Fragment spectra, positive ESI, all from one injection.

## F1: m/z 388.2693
88.1118 100 C5H14N+
102.1278 16 C6H16N+
124.8995 13
281.7113 16
323.0279 14
ID: Tentative composition C20H38NO6+. Estimated probability 0.65. The spectrum may be mixed. Eluted at 16.2 min. CE 30.

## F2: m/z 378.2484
59.0601 95
97.0646 65 C6H9O+
99.0436 100 C5H7O2+
115.0755 72 C6H11O2+
131.0705 57 C6H11O3+
ID: Tentative composition C18H36NO7+. Estimated probability 0.88. The spectrum may be mixed. Eluted at 16.2 min. CE 30.

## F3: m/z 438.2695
80.9574 31
89.0596 90 C4H9O2+
97.0648 37 C6H9O+
133.0854 79 C6H13O3+
239.1478 100 C10H23O6+ (loss of C10H17NO3)
395.2993 30
ID: Tentative composition C20H40NO9+. This ion alone may not settle the call. Estimated probability 0.52. The spectrum may be mixed. Eluted at 16.2 min. CE 30.

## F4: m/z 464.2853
74.0964 100 C4H12N+
88.1114 47 C5H14N+
102.1275 35 C6H16N+
334.3269 20
ID: Tentative composition C22H42NO9+. This ion alone may not settle the call. Estimated probability 0.68. The spectrum may be mixed. Eluted at 16.2 min. CE 30.

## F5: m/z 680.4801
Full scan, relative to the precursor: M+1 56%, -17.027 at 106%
115.9042 28
121.0176 32
161.1207 34
495.2665 100 C30H40O4P+ (loss of C12H27N)
551.3264 96 C34H48O4P+ (loss of C8H19N)
607.0829 28
607.3911 92 C38H56O4P+ (loss of C4H11N)
ID: Tentatively Tris(2,4-di-tert-butylphenyl)phosphate, CC(C)(C)c1ccc(OP(=O)(Oc2ccc(C(C)(C)C)cc2C(C)(C)C)Oc2ccc(C(C)(C)C)cc2C(C)(C)C)c(C(C)(C)C)c1 or a related isomer (C42H63O4P, [M+NH4]+). A better scan would help confirm this. Estimated probability 0.66. Eluted at 16.2 min. CE 30.
Chance of each structure for C42H63O4P [M+NH4]+: Tris(2,4-di-tert-butylphenyl)phosphate, CC(C)(C)c1ccc(OP(=O)(Oc2ccc(C(C)(C)C)cc2C(C)(C)C)Oc2ccc(C(C)(C)C)cc2C(C)(C)C)c(C(C)(C)C)c1 24%; not listed 76%

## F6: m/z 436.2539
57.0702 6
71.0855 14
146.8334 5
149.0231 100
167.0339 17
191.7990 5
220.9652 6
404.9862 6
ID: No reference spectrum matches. No formula scored well. Fragments with one fitting formula: 71.0855 C5H11+, 57.0702 C4H9+. The spectrum may be mixed. Eluted at 16.2 min. CE 30.

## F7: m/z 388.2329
88.1118 100 C5H14N+
125.0502 14
240.7511 17
321.7632 16
ID: Tentative composition C19H34NO7+. This ion alone may not settle the call. Estimated probability 0.65. The spectrum may be mixed. Eluted at 16.2 min. CE 30.

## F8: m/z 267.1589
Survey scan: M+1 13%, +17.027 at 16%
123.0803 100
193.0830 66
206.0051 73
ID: Composition C15H23O4+; not identified further. Eluted at 16.2 min. CE 30.

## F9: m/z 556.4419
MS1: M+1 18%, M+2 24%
88.1124 25
89.0597 100 C4H9O2+
94.9007 21
133.0862 96 C6H13O3+
174.8338 22
ID: Tentative composition C28H62NO9+. Estimated probability 0.89. Eluted at 16.2 min. CE 30.

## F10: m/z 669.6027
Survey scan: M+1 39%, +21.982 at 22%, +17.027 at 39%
83.0497 20 C5H7O+
113.0595 100 C6H9O2+
173.0804 25 C8H13O4+
250.2525 20
322.8174 19
587.9908 16
ID: C41H81O6+; most likely C41H80O6 as [M+H]+. No structure assigned. A better scan would help confirm this. Estimated probability 0.72. Eluted at 16.2 min. CE 30.

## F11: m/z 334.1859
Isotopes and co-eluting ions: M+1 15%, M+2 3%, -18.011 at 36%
69.0696 49 C5H9+
97.0645 100 C6H9O+
99.0445 34 C5H7O2+
101.0589 44 C5H9O2+
105.9764 41 CNO5+
ID: Tentative composition C15H28NO7+. Estimated probability 0.52. Eluted at 16.2 min. CE 30.

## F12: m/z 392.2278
57.0698 9 C4H9+
71.0855 15 C5H11+
88.1120 15
149.0231 100 C8H5O3+
150.0265 46
155.1043 4
167.0339 16 C8H7O4+
168.0374 7
191.9232 3
353.7599 4
384.9530 3
ID: Tentative composition C18H34NO8+. The call may need more than this one scan. Estimated probability 0.73. The spectrum may be mixed. Eluted at 16.2 min. CE 30.

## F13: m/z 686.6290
88.1120 79
98.9030 67
113.0598 83 C6H9O2+
367.3229 100 C26H41N+•
505.5746 68
589.5179 52
ID: Tentative composition C41H84NO6+. This ion alone may not settle the call. Estimated probability 0.81. The spectrum may be mixed. Eluted at 16.2 min. CE 30.

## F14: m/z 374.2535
77.8702 23
87.0437 28 C4H7O2+
88.1122 100 C5H14N+
266.0970 27
ID: Tentative composition C19H36NO6+. Estimated probability 0.87. The spectrum may be mixed. Eluted at 16.2 min. CE 30.

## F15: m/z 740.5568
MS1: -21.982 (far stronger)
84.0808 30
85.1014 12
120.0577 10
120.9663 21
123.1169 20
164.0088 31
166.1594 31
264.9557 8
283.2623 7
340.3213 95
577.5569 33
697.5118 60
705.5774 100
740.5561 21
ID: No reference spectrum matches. No formula scored well. Fragments with one fitting formula: 123.1169 C9H15+, 85.1014 C6H13+, 84.0808 C5H10N+. Eluted at 16.2 min. CE 30.

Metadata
Organism: Caenorhabditis elegans
MS platform: Thermo Orbitrap ID-X Tribrid
Study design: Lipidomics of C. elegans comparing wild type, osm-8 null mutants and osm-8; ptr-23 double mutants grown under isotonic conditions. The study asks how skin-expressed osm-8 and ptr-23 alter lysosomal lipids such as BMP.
Method: positive mode lipidomics, C18
Medium: NGM plates with OP50, 51 mM NaCl
Genotype: osm-8(dr170) mutant
Material: whole worms (day 1 adults)
Time: day 1 adult
Study: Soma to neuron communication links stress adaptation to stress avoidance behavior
